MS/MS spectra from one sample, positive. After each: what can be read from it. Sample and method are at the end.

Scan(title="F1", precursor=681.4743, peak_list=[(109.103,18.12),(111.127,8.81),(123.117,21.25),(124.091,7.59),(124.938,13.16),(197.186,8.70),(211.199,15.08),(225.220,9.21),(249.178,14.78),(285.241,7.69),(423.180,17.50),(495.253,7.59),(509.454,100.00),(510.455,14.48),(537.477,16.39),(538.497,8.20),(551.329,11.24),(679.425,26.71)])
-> Not annotated. RT = 9.9 min

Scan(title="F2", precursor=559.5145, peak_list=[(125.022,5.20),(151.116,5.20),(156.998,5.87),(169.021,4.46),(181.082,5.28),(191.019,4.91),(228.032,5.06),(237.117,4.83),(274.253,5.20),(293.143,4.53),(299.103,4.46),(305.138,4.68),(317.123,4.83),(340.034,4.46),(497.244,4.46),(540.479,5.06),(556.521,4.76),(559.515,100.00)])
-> Ion formula C34H68N2NaO2+; adduct and structure open. Another ion of the same compound would help confirm this. RT = 10.4 min

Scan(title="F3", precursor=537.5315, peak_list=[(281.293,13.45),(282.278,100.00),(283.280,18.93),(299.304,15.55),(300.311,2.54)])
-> Tentatively N-[2-(hexadecanoylamino)ethyl]hexadecanamide, CCCCCCCCCCCCCCCC(=O)NCCNC(=O)CCCCCCCCCCCCCCC or a related isomer (C34H68N2O2, [M+H]+). Likely class: Fatty Acyls. Confidence 0.68. RT = 10.4 min.
Structure candidates for C34H68N2O2 [M+H]+, most likely first: 0.68 N-[2-(hexadecanoylamino)ethyl]hexadecanamide, CCCCCCCCCCCCCCCC(=O)NCCNC(=O)CCCCCCCCCCCCCCC | 0.32 none of these
Assigned peaks: m/z 282.278 C18H36NO+ | m/z 299.304 C18H39N2O+

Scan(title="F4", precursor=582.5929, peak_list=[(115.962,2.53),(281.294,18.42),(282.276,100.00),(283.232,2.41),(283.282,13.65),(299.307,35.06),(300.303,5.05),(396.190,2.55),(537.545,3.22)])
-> Best ion formula, uncertain: C36H76N3O2+. Some main peaks are unassigned, so the spectrum may be mixed. RT = 10.5 min

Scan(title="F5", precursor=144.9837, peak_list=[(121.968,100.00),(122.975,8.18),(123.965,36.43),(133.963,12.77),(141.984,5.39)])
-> Best ion formula, uncertain: C5H2N2NaS+. A better scan would help confirm this. Some main peaks are unassigned, so the spectrum may be mixed. RT = 10.8 min

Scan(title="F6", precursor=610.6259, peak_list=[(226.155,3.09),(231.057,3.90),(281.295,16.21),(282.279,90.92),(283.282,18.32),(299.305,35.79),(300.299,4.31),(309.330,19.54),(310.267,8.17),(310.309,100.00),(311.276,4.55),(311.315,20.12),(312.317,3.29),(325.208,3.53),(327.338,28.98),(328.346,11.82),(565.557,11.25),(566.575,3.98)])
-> Tentative formulas, best first: C38H80N3O2+ (score 0.09, explains 81%). RT = 11.6 min

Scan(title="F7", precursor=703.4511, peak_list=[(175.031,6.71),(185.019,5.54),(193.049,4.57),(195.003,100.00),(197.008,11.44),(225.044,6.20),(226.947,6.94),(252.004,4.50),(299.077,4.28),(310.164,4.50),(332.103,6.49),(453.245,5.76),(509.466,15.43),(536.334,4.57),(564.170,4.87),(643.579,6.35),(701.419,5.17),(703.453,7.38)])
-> Best ion formula, uncertain: C35H69NaO10P+. RT = 11.8 min.
Assigned peaks: m/z 195.003 C3H9NaO6P+ | m/z 703.453 precursor

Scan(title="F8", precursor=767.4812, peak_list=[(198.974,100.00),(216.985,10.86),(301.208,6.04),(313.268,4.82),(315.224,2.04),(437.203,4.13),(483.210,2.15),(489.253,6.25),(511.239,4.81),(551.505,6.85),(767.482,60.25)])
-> Best ion formula, uncertain: C40H73NaO10P+. A better scan would help confirm this. RT = 12.1 min

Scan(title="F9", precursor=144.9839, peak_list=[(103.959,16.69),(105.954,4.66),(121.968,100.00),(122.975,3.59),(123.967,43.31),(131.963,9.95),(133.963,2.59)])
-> Best ion formula, uncertain: C5H2N2NaS+. The call may need more than this one scan. Some main peaks are unassigned, so the spectrum may be mixed. RT = 12.2 min

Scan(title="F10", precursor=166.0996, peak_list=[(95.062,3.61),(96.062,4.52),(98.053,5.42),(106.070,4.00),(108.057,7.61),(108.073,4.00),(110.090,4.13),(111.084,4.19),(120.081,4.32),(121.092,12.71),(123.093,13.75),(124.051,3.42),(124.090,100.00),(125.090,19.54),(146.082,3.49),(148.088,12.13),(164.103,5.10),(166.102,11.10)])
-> Mass differences fit C2H2O to 124.090. Low-mass fragments fit 123.093 C7H11N2+. RT = 12.2 min

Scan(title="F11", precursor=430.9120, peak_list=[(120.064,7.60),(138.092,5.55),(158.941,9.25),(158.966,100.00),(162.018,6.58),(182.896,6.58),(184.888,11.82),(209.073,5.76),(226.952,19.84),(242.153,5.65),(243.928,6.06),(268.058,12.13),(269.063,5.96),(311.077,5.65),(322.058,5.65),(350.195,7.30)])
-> Likely salt cluster ion: C6O6F9Na4+. Confidence 0.91. RT = 12.2 min

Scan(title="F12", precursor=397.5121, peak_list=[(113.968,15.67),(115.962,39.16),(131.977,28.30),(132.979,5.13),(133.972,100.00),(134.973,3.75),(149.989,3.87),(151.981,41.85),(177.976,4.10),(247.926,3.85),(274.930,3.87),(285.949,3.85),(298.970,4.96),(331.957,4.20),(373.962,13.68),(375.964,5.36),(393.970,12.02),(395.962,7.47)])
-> Reads as inorganic or metal-containing ion. Confidence 0.80. RT = 12.8 min

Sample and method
Acquired on: maXis
Run type: blank
Data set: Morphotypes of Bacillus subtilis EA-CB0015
